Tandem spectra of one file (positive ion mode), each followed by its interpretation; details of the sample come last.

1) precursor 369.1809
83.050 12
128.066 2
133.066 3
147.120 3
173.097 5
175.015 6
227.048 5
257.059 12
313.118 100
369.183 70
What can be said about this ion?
Ion formula probably C21H25N2O4+. A better scan would help confirm this. (p = 0.75). Observed at 0.8 min.
Peak formulas, by exact mass: 369.183 C21H25N2O4+ (precursor); 313.118 C17H17N2O4+ (C4H8 lost); 173.097 C12H13O+

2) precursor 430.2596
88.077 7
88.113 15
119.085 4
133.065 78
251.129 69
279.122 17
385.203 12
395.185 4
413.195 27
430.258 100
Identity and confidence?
Precursor loses C2H7N to 385.203. By mass alone: 119.085 C9H11+, 88.113 C5H14N+. No formula scored well. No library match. Observed at 0.9 min.

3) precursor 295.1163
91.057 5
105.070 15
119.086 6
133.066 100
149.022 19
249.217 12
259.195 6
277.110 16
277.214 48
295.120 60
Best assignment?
Ion formula probably C15H19O6+. A better scan would help confirm this. Observed at 0.6 min.

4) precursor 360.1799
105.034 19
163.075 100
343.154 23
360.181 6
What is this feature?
[M+NH4]+ of C20H22O5; a weak lead is Di(propylene glycol) dibenzoate, CC(COCC(C)OC(=O)c1ccccc1)OC(=O)c1ccccc1 or something close to it. (p = 0.58). Observed at 0.9 min.
Peak formulas, by exact mass: 360.181 C20H26NO5+ (precursor); 343.154 C20H23O5+ (NH3 lost); 163.075 C10H11O2+; 105.034 C7H5O+
Chance of each structure for C20H22O5 [M+NH4]+: Di(propylene glycol) dibenzoate, CC(COCC(C)OC(=O)c1ccccc1)OC(=O)c1ccccc1: 0.40; 3-(3-benzoyloxypropoxy)propyl benzoate, O=C(OCCCOCCCOC(=O)c1ccccc1)c1ccccc1: 0.08; 2-(2-benzoyloxypropoxy)propyl benzoate, CC(COC(=O)c1ccccc1)OCC(C)OC(=O)c1ccccc1: 0.04; 2-(1-benzoyloxypropan-2-yloxy)propyl benzoate, CC(COC(=O)c1ccccc1)OC(C)COC(=O)c1ccccc1: 0.03; not listed: 0.45

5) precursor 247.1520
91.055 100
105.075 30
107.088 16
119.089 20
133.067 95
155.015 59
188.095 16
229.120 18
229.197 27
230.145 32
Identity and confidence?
Ion formula probably C12H23O5+. A better scan would help confirm this. Observed at 0.5 min.

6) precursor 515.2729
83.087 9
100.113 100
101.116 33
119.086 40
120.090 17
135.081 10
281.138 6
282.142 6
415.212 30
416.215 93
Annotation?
By mass alone: 119.086 C9H11+, 100.113 C6H14N+. No formula scored well. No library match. Observed at 0.8 min.

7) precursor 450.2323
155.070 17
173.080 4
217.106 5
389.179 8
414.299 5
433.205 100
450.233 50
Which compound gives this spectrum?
Likely 1,4,7,14,17,20-hexaoxacyclohexacosane-8,13,21,26-tetrone, O=C1CCCCC(=O)OCCOCCOC(=O)CCCCC(=O)OCCOCCO1 (C20H32O10, [M+NH4]+). Likely class: Carboxylic acids and derivatives. (p = 0.74). Observed at 0.5 min.
Peak formulas, by exact mass: 450.233 C20H36NO10+ (precursor); 433.205 C20H33O10+ (NH3 lost); 389.179 C18H29O9+ (C2H7NO lost); 217.106 C10H17O5+; 173.080 C8H13O4+; 155.070 C8H11O3+
Chance of each structure for C20H32O10 [M+NH4]+: 1,4,7,14,17,20-hexaoxacyclohexacosane-8,13,21,26-tetrone, O=C1CCCCC(=O)OCCOCCOC(=O)CCCCC(=O)OCCOCCO1: 0.74; not listed: 0.26

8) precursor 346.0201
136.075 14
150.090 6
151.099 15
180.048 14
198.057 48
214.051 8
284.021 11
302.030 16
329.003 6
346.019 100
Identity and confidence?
Reads as metal adduct ion. (p = 0.55). Observed at 0.5 min.

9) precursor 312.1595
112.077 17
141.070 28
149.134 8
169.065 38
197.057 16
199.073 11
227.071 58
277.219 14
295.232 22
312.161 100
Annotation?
Ion formula C19H22NO3+; adduct and structure open. Likely class: Benzodioxoles. A better scan would help confirm this. (p = 0.98). Observed at 0.8 min.
Peak formulas, by exact mass: 312.161 C19H22NO3+ (precursor); 227.071 C14H11O3+ (C5H11N lost); 169.065 C12H9O+; 141.070 C11H9+

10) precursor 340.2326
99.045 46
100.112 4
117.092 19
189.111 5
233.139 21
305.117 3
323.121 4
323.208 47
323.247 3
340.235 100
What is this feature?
C15H34NO7+; most likely C15H30O7 as [M+NH4]+. No structure assigned. Likely class: Carboxylic acids and derivatives. (p = 0.88). Observed at 0.5 min.
Peak formulas, by exact mass: 340.235 C15H34NO7+ (precursor); 323.208 C15H31O7+ (NH3 lost); 117.092 C6H13O2+; 99.045 C5H7O2+
Chance of each structure for C15H30O7 [M+NH4]+: CCOCCOCCOCCC(=O)OCCOCCOCC (in silico): 0.20; not listed: 0.80

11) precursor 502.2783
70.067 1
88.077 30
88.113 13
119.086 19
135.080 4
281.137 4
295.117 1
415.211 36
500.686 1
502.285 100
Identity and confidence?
By mass alone: 119.086 C9H11+, 88.113 C5H14N+, 88.077 C4H10NO+. Candidate ion formulas, none certain: C28H40NO7+ (89% of fragment height). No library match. Observed at 0.5 min.

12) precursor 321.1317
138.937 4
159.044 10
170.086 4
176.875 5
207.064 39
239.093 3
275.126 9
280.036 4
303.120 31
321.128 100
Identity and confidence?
Precursor loses H2O to 303.120, CH2O2 to 275.126. Candidate ion formulas, none certain: C17H21O6+ (48% of fragment height). If right, neutral C17H20O6, [M+H]+. Assuming C17H21O6+: assigned ions: 303.120 C17H19O5+, 275.126 C16H19O4+, 239.093 C12H15O5+, 207.064 C11H11O4+, 159.044 C10H7O2+. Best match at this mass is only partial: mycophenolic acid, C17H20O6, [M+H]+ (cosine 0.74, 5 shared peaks). Observed at 0.4 min.

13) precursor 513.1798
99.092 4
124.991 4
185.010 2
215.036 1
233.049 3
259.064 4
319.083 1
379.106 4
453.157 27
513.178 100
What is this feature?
Precursor loses C2H4O2 to 453.157. By mass alone: 99.092 C5H11N2+. No formula scored well. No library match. Observed at 0.6 min.

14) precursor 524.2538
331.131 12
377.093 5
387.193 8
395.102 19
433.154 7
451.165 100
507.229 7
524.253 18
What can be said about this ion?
No formula scored well. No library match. Observed at 0.8 min.

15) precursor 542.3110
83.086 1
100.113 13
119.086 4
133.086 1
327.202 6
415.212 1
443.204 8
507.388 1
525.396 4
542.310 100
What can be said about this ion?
By mass alone: 119.086 C9H11+, 83.086 C6H11+. No formula scored well. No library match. Observed at 0.7 min.

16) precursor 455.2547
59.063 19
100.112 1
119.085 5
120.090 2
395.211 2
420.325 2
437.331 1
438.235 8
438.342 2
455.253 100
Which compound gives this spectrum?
Ion formula probably C26H35N2O5+. Another ion of the same compound would help confirm this. Observed at 0.9 min.

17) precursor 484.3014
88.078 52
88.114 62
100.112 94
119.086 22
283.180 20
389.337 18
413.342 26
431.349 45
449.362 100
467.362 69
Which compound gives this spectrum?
By mass alone: 119.086 C9H11+, 100.112 C6H14N+. No formula scored well. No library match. Observed at 0.8 min.

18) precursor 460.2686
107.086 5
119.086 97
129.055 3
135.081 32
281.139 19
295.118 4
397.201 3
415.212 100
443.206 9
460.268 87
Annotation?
Ion formula probably C26H38NO6+. (p = 0.59). Observed at 0.7 min.
Peak formulas, by exact mass: 460.268 C26H38NO6+ (precursor); 415.212 C24H31O6+ (C2H7N lost); 281.139 C15H21O5+; 135.081 C9H11O+; 119.086 C9H11+; 107.086 C8H11+

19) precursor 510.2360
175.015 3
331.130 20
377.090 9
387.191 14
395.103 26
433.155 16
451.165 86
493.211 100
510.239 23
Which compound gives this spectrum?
C22H42NO8P2+; most likely C22H38O8P2 as [M+NH4]+. No structure assigned. A better scan would help confirm this. (p = 0.74). Observed at 0.8 min.
Peak formulas, by exact mass: 510.239 C22H42NO8P2+ (precursor); 493.211 C22H39O8P2+ (NH3 lost); 451.165 C19H33O8P2+ (C3H9N lost); 433.155 C19H31O7P2+ (C3H11NO lost); 395.103 C15H25O8P2+

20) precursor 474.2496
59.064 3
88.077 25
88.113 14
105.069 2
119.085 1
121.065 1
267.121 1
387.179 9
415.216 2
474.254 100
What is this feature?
By mass alone: 105.069 C8H9+, 88.077 C4H10NO+. No formula scored well. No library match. Observed at 0.5 min.

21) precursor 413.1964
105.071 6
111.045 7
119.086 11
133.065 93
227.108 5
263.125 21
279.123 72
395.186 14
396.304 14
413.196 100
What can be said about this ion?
C24H29O6+; most likely C24H28O6 as [M+H]+. No structure assigned. (p = 0.87). Observed at 0.7 min.
Peak formulas, by exact mass: 413.196 C24H29O6+ (precursor); 395.186 C24H27O5+ (H2O lost); 279.123 C15H19O5+; 133.065 C9H9O+; 119.086 C9H11+; 111.045 C6H7O2+

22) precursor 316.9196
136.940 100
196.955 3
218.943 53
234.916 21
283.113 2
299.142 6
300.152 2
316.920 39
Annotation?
Reads as salt cluster ion (C4H9O8PNaK2+). (p = 0.97). Observed at 0.4 min.

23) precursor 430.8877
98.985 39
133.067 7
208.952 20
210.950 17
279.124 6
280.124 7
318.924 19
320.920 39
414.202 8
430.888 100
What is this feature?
Reads as inorganic or metal-containing ion. (p = 0.80). Observed at 0.8 min.

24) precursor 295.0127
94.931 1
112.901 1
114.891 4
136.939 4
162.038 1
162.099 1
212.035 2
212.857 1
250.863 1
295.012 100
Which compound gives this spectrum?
Reads as inorganic or metal-containing ion. A better scan would help confirm this. (p = 0.78). Observed at 0.4 min.

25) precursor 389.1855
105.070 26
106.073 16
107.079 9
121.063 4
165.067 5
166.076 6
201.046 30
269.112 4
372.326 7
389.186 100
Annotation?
By mass alone: 105.070 C8H9+. No formula scored well. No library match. Observed at 0.5 min.

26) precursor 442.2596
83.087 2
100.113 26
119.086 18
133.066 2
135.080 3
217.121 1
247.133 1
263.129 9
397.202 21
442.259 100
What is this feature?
Precursor loses C2H7N to 397.202. By mass alone: 119.086 C9H11+, 100.113 C6H14N+. No formula scored well. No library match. Observed at 0.9 min.

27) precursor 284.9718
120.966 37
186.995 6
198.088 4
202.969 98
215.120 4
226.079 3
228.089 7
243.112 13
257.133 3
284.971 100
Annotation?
Reads as salt cluster ion (C6H9O6Na3K+). (p = 0.97). Observed at 0.4 min.

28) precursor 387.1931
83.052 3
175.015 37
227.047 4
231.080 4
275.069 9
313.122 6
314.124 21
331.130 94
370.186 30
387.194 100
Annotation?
Ion formula probably C21H27N2O5+. A better scan would help confirm this. (p = 0.60). Observed at 0.8 min.
Peak formulas, by exact mass: 387.194 C21H27N2O5+ (precursor); 370.186 C21H26N2O4+•; 331.130 C17H19N2O5+ (C4H8 lost); 314.124 C17H18N2O4+•

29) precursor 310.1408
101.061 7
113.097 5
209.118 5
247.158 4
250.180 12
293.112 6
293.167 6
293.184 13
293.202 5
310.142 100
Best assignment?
By mass alone: 113.097 C7H13O+, 101.061 C5H9O2+. No formula scored well. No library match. Observed at 0.5 min.

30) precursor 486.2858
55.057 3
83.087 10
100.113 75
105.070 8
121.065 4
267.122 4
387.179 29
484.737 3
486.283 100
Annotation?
By mass alone: 105.070 C8H9+, 100.113 C6H14N+. Candidate ion formulas, none certain: C28H40NO6+ (79% of fragment height). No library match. Observed at 0.5 min.

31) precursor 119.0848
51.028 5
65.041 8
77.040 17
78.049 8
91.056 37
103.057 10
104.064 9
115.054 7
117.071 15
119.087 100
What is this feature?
By mass alone: 117.071 C9H9+. No formula scored well. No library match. Observed at 0.7 min.

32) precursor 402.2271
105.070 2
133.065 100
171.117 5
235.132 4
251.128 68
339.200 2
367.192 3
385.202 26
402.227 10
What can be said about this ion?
Ion formula probably C23H32NO5+. (p = 0.67). Observed at 0.9 min.
Peak formulas, by exact mass: 402.227 C23H32NO5+ (precursor); 385.202 C23H29O5+ (NH3 lost); 251.128 C14H19O4+; 171.117 C13H15+; 133.065 C9H9O+

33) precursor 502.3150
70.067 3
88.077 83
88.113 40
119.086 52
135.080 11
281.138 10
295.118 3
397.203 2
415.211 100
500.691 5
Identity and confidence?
By mass alone: 119.086 C9H11+, 88.113 C5H14N+. No formula scored well. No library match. Observed at 0.7 min.

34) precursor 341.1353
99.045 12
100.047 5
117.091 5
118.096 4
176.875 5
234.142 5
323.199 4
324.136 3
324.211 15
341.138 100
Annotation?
By mass alone: 118.096 C4H12N3O+, 99.045 C5H7O2+. No formula scored well. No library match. Observed at 0.4 min.

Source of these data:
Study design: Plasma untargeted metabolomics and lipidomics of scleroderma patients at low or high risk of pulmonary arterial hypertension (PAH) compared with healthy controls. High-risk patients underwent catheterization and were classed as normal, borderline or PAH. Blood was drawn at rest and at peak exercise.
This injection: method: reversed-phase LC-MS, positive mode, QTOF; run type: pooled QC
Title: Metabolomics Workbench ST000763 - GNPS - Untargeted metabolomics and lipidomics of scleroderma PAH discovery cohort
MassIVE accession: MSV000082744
